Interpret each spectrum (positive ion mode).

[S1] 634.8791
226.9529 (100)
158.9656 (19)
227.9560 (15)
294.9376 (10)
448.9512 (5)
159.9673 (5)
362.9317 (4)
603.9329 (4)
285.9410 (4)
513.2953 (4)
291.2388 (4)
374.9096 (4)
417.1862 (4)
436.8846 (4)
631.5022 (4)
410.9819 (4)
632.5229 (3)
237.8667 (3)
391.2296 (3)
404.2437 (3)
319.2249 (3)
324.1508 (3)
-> Likely inorganic or metal-containing ion. Confidence 0.65. Elutes at 10.5 min.

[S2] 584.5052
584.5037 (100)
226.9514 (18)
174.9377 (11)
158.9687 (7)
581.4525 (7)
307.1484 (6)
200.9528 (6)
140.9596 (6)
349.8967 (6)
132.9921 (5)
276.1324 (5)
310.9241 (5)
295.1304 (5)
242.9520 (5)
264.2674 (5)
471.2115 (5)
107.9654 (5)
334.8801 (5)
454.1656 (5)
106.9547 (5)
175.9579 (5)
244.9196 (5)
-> Best ion formula, uncertain: C36H67NNaO3+. This ion alone may not settle the call. Elutes at 10.4 min.

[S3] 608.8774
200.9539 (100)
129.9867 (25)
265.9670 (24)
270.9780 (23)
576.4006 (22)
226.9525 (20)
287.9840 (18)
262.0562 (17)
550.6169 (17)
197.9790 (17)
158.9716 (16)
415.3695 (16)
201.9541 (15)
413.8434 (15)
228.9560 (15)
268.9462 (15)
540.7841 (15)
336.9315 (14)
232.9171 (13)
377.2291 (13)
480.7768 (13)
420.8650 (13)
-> Likely inorganic or metal-containing ion. Confidence 0.65. Elutes at 10.5 min.

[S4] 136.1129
121.0901 (100) (C8H11N+•)
120.0806 (54) (C8H10N+ (CH4 lost))
136.1127 (32) (C9H14N+ (precursor))
134.0974 (28)
122.0923 (23)
106.0638 (15)
119.0734 (11)
108.0773 (10)
115.0577 (8)
105.0695 (7) (C8H9+ (CH5N lost))
118.0674 (5)
107.0700 (5)
95.0956 (5)
91.0542 (5) (C7H7+ (C2H7N lost))
124.0764 (5)
94.0621 (4)
103.0535 (4)
-> Best ion formula, uncertain: C9H14N+. The call may need more than this one scan. Confidence 0.84. Elutes at 10.1 min.

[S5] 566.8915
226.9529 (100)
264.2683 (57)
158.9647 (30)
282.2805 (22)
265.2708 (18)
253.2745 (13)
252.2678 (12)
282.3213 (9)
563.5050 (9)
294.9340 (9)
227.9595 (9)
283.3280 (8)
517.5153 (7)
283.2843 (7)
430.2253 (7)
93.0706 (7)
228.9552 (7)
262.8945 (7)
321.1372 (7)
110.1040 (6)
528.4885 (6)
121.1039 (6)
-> Reads as salt cluster ion (C8O8F12Na5+). This scan alone may not settle the call. Confidence 0.83. Elutes at 11.0 min.

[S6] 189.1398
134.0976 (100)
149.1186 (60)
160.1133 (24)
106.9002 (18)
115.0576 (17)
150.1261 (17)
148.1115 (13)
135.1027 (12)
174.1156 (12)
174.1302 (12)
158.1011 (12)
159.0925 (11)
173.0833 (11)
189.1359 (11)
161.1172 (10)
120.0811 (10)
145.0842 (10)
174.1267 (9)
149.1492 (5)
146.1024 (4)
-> Ion formula C12H17N2+; adduct and structure open. This scan alone may not settle the call. Elutes at 10.5 min.

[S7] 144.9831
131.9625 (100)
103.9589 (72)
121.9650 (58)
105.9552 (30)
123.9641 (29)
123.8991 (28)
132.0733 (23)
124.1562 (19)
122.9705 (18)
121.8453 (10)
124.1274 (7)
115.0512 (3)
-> Likely inorganic or metal-containing ion. Confidence 0.80. Elutes at 11.1 min.

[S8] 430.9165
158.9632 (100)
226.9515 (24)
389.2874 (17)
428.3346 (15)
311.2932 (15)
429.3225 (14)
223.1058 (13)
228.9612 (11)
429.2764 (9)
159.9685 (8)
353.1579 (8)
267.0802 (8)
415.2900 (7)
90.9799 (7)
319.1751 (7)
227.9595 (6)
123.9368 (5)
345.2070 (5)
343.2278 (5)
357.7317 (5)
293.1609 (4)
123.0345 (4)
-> Likely inorganic or metal-containing ion. Confidence 0.80. Elutes at 10.8 min.

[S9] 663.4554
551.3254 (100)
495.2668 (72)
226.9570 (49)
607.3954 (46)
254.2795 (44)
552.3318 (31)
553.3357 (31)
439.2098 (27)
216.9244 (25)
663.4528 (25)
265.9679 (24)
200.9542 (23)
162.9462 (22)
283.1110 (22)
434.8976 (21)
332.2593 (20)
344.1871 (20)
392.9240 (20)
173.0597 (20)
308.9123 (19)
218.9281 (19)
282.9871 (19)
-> Ion formula C42H64O4P+; adduct and structure open. This scan alone may not settle the call. Much of the strong signal is not assigned to this ion. Elutes at 11.3 min.

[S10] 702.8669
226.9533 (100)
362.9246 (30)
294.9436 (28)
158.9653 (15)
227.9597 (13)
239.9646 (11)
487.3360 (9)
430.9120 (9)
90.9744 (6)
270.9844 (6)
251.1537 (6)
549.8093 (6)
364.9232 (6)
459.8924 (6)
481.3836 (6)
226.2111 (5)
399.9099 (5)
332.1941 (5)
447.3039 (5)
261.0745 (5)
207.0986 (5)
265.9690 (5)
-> Reads as salt cluster ion (C7H14O21P2Na9+). Confidence 0.82. Elutes at 10.5 min.

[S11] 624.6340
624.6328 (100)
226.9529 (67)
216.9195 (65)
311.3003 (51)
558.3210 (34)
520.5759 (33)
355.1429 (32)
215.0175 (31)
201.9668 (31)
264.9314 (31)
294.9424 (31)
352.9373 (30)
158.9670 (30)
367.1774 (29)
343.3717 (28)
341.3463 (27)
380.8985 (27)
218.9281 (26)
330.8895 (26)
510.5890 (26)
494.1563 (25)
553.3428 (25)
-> Best ion formula, uncertain: C40H82NO3+. The call may need more than this one scan. Much of the strong signal is not assigned to this ion. Elutes at 10.9 min.

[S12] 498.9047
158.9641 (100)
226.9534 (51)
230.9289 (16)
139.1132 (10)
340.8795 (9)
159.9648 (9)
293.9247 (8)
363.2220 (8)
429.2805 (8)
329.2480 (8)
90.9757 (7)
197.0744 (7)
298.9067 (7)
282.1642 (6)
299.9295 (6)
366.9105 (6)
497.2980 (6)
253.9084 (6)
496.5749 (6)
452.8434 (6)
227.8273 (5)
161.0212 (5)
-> Likely inorganic or metal-containing ion. This scan alone may not settle the call. Confidence 0.78. Elutes at 10.3 min.

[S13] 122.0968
106.0665 (100) (C7H8N+ (CH4 lost))
107.0734 (41) (C7H9N+•)
104.0595 (31)
103.0587 (22)
105.0634 (20)
108.0748 (18)
122.0965 (14) (C8H12N+ (precursor))
117.0580 (6)
-> Tentatively N,N-Dimethylaniline, CN(C)c1ccccc1 (C8H11N, [M+H]+). Class: Pyridines and derivatives. This scan alone may not settle the call. Confidence 0.55. Elutes at 10.3 min.
Candidates for C8H11N [M+H]+, with the chance of each: 0.55 N,N-Dimethylaniline, CN(C)c1ccccc1; 0.05 2,4,6-Trimethylpyridine, Cc1cc(C)nc(C)c1; 0.40 other

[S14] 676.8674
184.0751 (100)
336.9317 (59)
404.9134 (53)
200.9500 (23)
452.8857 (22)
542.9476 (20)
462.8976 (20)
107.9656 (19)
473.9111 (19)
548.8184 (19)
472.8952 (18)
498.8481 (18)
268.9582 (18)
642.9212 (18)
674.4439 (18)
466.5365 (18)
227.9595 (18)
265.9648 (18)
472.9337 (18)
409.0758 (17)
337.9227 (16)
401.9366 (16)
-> Likely inorganic or metal-containing ion. Confidence 0.65. Elutes at 10.0 min.

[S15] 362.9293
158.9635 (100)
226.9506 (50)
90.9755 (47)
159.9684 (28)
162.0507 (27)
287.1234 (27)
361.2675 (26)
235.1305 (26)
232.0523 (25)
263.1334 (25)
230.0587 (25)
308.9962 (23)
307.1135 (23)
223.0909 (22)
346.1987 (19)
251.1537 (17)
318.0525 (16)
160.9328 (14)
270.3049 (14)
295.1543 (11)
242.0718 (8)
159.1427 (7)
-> Likely inorganic or metal-containing ion. This scan alone may not settle the call. Confidence 0.78. Elutes at 10.8 min.

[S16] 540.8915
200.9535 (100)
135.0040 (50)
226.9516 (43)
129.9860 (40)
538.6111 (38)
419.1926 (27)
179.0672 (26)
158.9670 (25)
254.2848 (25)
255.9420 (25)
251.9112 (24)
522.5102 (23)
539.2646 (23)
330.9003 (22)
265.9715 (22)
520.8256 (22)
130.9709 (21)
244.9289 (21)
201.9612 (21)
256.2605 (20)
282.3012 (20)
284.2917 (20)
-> Likely inorganic or metal-containing ion. Confidence 0.65. Elutes at 11.3 min.

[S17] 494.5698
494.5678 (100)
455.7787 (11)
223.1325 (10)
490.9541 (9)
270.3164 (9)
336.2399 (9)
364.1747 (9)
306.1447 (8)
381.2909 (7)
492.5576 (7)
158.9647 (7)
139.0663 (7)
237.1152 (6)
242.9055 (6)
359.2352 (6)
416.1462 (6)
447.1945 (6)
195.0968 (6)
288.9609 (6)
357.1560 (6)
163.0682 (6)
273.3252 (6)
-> Best ion formula, uncertain: C34H72N+. Elutes at 10.8 min.

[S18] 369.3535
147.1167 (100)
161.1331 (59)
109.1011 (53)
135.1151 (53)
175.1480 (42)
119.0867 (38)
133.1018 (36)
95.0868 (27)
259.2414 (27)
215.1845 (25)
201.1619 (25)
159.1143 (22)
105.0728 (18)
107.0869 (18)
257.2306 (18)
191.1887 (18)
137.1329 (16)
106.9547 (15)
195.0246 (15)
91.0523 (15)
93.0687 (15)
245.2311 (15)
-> Ion formula C27H45+; adduct and structure open. Elutes at 10.6 min.

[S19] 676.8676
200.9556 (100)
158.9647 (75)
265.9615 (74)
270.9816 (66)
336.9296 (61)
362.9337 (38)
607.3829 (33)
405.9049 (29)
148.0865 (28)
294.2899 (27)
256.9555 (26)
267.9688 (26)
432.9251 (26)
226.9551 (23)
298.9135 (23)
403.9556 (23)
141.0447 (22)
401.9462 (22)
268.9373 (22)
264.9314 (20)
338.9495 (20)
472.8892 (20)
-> Likely inorganic or metal-containing ion. Confidence 0.65. Elutes at 11.2 min.

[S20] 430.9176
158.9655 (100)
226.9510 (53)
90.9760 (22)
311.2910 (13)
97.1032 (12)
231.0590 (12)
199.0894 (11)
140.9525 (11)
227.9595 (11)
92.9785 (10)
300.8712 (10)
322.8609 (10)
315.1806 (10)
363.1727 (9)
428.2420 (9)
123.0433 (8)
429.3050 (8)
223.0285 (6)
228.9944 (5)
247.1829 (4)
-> Likely inorganic or metal-containing ion. This scan alone may not settle the call. Confidence 0.78. Elutes at 10.2 min.

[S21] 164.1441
134.0968 (100) (C9H12N+ (C2H6 lost))
135.1040 (95) (C9H13N+•)
120.0804 (31)
136.1077 (26)
164.1438 (23) (C11H18N+ (precursor))
148.1123 (15) (C10H14N+ (CH4 lost))
107.0700 (11)
150.1156 (10)
162.1292 (10)
135.1351 (9)
117.0752 (8)
146.0904 (8)
91.0655 (8)
121.0861 (8)
122.0847 (7)
132.0802 (7)
130.0696 (7)
150.0718 (6)
149.1204 (6)
92.0367 (6)
133.8703 (5)
137.1111 (5)
-> Ion C11H18N+, likely [M+H]+ of C11H17N; structure open. This scan alone may not settle the call. Confidence 0.85. Elutes at 11.0 min.

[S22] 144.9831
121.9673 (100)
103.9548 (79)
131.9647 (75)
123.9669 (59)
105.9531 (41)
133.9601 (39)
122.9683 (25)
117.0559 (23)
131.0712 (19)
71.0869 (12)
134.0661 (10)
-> Likely inorganic or metal-containing ion. Confidence 0.80. Elutes at 10.1 min.

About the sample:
Organism: Homo sapiens
Instrument: maXis
Preparation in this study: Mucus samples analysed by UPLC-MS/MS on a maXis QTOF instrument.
Run details: material: sinus mucus
Data set: CF sinusitis samples
